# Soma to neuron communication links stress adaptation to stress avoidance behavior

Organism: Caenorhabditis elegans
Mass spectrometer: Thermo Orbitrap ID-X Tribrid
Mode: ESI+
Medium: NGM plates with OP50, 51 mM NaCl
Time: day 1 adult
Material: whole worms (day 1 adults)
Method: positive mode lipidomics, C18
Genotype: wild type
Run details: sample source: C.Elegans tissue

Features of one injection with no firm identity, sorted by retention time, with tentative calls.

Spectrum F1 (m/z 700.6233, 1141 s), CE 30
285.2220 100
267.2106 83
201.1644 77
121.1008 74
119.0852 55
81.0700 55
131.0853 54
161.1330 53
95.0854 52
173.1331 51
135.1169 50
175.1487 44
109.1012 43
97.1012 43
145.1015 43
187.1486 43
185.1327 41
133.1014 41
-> Tentative composition C45H82NO4+.
Fragment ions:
81.0700 = C6H9+
95.0854 = C7H11+
97.1012 = C7H13+
109.1012 = C8H13+
119.0852 = C9H11+
121.1008 = C9H13+
131.0853 = C10H11+
133.1014 = C10H13+
135.1169 = C10H15+
145.1015 = C11H13+
161.1330 = C12H17+
175.1487 = C13H19+
185.1327 = C14H17+
187.1486 = C14H19+
267.2106 = C20H27+

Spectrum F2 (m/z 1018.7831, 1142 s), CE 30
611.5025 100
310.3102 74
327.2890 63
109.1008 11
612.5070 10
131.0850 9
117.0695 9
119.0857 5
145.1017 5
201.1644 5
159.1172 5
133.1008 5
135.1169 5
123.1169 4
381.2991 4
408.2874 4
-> Ion C60H109NO9P+, likely [M+H]+ of C60H108NO9P; structure open. Likely class: Glycerophospholipids.
Possible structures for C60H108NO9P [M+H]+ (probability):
CCC=CCC=CCC=CCC=CCC=CCCCC(=O)OC(COC(=O)CCCCCCCCCCCCCCCC)COP(=O)(O)OCCNC(=O)CCCCCCCCCCCCCCCCC, p=27%
CCC=CCC=CCC=CCC=CCC=CCCCC(=O)OCC(COP(=O)(O)OCCNC(=O)CCCCCCCCCCCCCCCCC)OC(=O)CCCCCCCCCCCCCCCC, p=22%
other, p=51%
Fragment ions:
109.1008 = C8H13+
117.0695 = C9H9+
119.0857 = C9H11+
123.1169 = C9H15+
131.0850 = C10H11+
133.1008 = C10H13+
135.1169 = C10H15+
145.1017 = C11H13+
159.1172 = C12H15+
310.3102 = C20H40NO+
327.2890 = C20H39O3+
381.2991 = C23H41O4+
408.2874 = C20H43NO5P+
611.5025 = C40H67O4+

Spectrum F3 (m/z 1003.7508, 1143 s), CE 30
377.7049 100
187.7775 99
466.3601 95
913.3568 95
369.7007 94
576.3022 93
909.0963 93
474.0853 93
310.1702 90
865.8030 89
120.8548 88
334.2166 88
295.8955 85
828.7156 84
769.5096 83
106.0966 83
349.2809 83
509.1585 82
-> Tentative composition C65H99N2O6+. This ion alone may not settle the call. Much of the strong signal is not assigned to this ion.

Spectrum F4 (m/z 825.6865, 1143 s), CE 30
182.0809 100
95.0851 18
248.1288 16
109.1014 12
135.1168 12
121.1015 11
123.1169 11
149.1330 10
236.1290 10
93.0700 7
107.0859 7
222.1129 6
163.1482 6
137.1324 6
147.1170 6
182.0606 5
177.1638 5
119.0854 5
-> Small ions: 163.1482 C12H19+, 147.1170 C11H15+, 137.1324 C10H17+, 135.1168 C10H15+, 123.1169 C9H15+, 109.1014 C8H13+, 95.0851 C7H11+, 93.0700 C7H9+. Formula: undetermined. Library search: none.

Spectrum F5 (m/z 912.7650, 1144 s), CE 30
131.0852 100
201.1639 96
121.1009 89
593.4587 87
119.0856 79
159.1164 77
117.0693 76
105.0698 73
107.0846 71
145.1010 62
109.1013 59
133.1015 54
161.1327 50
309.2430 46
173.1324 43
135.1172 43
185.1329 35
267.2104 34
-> Tentative composition C57H102NO7+. The spectrum may be mixed.
Fragment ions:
105.0698 = C8H9+
107.0846 = C8H11+
109.1013 = C8H13+
117.0693 = C9H9+
119.0856 = C9H11+
121.1009 = C9H13+
131.0852 = C10H11+
133.1015 = C10H13+
135.1172 = C10H15+
145.1010 = C11H13+
159.1164 = C12H15+
161.1327 = C12H17+
173.1324 = C13H17+
185.1329 = C14H17+
201.1639 = C15H21+
267.2104 = C20H27+

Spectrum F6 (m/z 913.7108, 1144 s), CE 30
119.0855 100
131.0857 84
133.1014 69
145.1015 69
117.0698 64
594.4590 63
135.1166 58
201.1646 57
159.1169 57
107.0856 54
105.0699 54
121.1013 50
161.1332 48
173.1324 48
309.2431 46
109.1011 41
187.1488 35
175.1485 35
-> The ion is C59H94NO6+. Likely class: Glycerolipids. The selected precursor is its M+1 isotope peak.

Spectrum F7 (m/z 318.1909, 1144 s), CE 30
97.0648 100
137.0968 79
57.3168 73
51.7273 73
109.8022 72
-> Tentative composition C15H28NO6+. A better scan would help confirm this.

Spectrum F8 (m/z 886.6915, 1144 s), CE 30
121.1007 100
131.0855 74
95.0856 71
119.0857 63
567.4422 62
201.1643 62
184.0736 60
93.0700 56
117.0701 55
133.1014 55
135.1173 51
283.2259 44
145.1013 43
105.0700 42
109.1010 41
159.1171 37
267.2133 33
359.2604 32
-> Small ions: 131.0855 C10H11+, 121.1007 C9H13+, 119.0857 C9H11+, 109.1010 C8H13+, 105.0700 C8H9+, 95.0856 C7H11+, 93.0700 C7H9+. Formula: undetermined. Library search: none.

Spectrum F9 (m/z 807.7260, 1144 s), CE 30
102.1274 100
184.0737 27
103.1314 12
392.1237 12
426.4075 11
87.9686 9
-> Tentative composition C50H96NO6+. The selected precursor is its M+1 isotope peak.

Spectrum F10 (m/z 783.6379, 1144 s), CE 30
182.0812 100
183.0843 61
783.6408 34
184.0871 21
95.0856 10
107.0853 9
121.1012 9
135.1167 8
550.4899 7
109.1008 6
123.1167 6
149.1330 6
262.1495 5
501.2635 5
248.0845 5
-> Small ions: 135.1167 C10H15+, 123.1167 C9H15+, 121.1012 C9H13+, 109.1008 C8H13+, 107.0853 C8H11+, 95.0856 C7H11+. Formula: undetermined. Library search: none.

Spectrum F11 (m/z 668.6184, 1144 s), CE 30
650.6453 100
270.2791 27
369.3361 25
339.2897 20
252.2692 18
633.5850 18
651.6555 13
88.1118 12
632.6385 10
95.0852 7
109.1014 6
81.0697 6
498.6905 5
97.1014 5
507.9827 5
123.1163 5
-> The ion is C41H82NO5+.

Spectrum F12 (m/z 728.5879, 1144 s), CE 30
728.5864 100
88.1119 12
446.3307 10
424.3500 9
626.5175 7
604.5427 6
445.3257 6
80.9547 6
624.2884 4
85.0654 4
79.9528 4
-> The ion is C44H80NaO6+. The selected precursor is its M+1 isotope peak. The spectrum may be mixed.

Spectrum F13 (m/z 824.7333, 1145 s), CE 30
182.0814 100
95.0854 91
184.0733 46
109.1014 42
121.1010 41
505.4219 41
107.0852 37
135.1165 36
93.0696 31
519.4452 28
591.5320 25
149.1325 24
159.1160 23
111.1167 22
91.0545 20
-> Small ions: 159.1160 C12H15+, 149.1325 C11H17+, 135.1165 C10H15+, 121.1010 C9H13+, 111.1167 C8H15+, 109.1014 C8H13+, 107.0852 C8H11+, 95.0854 C7H11+, 93.0696 C7H9+, 91.0545 C7H7+. Possible markers: 91.0545 (benzyl or tropylium). Formula: undetermined. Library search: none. The spectrum may be mixed.

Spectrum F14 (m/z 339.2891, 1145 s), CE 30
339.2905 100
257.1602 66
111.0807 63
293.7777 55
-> Tentative composition C21H39O3+. Possibly formed in the source.

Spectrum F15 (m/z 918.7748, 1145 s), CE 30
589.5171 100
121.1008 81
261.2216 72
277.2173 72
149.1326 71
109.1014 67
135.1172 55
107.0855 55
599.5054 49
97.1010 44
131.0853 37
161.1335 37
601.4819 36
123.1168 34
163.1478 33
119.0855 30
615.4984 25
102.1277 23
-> Small ions: 163.1478 C12H19+, 131.0853 C10H11+, 123.1168 C9H15+, 121.1008 C9H13+, 119.0855 C9H11+, 109.1014 C8H13+, 107.0855 C8H11+, 102.1277 C6H16N+, 97.1010 C7H13+. Formula: undetermined. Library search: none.
